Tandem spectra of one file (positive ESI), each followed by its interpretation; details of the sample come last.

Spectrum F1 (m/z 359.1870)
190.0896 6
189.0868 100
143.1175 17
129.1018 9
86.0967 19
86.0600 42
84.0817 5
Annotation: Low-mass fragments fit 86.0967 C5H12N+, 86.0600 C4H8NO+. Often a marker: 86.0967 (leucine or isoleucine immonium); isomers are possible. It comes off at 1.4 min.

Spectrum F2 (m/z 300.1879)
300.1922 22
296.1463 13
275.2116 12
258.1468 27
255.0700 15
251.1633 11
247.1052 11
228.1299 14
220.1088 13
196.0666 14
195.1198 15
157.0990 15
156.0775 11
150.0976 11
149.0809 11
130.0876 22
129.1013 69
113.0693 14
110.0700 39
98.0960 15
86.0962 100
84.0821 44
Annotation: Low-mass fragments fit 98.0960 C6H12N+, 86.0962 C5H12N+. Often a marker: 86.0962 (leucine or isoleucine immonium); isomers are possible. It comes off at 2.2 min.

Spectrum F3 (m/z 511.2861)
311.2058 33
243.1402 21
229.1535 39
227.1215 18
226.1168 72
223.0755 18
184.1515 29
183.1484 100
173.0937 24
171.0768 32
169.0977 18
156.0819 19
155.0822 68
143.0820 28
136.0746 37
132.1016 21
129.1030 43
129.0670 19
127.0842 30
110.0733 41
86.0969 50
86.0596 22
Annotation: Tentative composition C23H39N6O7+. It comes off at 2.4 min.
Fragment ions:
m/z 223.0755 C15H11O2+
m/z 183.1484 C10H19N2O+
m/z 173.0937 C10H11N3+•
m/z 171.0768 C7H11N2O3+
m/z 169.0977 C8H13N2O2+
m/z 155.0822 C7H11N2O2+
m/z 143.0820 C6H11N2O2+
m/z 136.0746 C6H8N4+•
m/z 132.1016 C6H14NO2+
m/z 129.1030 C6H13N2O+
m/z 86.0969 C5H12N+
m/z 86.0596 C4H8NO+

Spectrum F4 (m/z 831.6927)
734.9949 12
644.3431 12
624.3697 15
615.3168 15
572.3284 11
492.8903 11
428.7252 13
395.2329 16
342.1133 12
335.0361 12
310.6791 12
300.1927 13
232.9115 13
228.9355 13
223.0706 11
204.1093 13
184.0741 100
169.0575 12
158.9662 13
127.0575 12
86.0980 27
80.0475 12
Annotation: Tentative composition C47H96N2O7P+. It comes off at 5.4 min.

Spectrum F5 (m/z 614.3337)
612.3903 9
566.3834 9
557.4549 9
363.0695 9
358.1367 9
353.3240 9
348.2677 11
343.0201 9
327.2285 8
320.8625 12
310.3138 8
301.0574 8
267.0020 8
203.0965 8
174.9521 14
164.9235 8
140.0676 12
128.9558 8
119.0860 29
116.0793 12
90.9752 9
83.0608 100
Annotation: Low-mass fragments fit 119.0860 C9H11+, 83.0608 C4H7N2+. It comes off at 6.9 min.

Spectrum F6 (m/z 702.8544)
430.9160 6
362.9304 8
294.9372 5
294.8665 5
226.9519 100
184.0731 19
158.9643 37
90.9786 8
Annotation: Likely salt cluster ion: C7H14O21P2Na9+. This scan alone may not settle the call. It comes off at 6.9 min.

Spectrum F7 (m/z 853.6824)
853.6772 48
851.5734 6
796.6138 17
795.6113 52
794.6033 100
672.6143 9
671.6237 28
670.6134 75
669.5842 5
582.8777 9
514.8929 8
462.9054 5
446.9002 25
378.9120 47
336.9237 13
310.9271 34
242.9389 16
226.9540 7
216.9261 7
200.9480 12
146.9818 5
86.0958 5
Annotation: Probably SM 42:1;O3, C47H95N2O7P, as [M+Na]+. This scan alone may not settle the call. It comes off at 7.0 min.
Fragment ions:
m/z 853.6772 C47H95N2NaO7P+ (precursor)
m/z 794.6033 C44H86NNaO7P+
m/z 669.5842 C44H77O4+
m/z 146.9818 C2H5NaO4P+
m/z 86.0958 C5H12N+

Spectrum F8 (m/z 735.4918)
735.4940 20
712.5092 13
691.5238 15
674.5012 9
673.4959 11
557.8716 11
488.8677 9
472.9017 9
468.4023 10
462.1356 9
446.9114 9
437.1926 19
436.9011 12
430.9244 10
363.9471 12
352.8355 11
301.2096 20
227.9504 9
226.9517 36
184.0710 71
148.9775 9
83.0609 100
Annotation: A weak lead: PS 31:2, C37H68NO10P, [M+NH4]+. It comes off at 7.0 min.

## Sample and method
MS platform: maXis
Study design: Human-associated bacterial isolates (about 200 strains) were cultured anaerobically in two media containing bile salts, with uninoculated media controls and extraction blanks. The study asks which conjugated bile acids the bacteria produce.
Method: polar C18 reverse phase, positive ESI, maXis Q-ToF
Extract: methanol
Time: 72 h anaerobic incubation
Medium: fecal culture medium with bile salts
Run type: medium control
Strain: Propionibacterium acnes HL020PA1
Project: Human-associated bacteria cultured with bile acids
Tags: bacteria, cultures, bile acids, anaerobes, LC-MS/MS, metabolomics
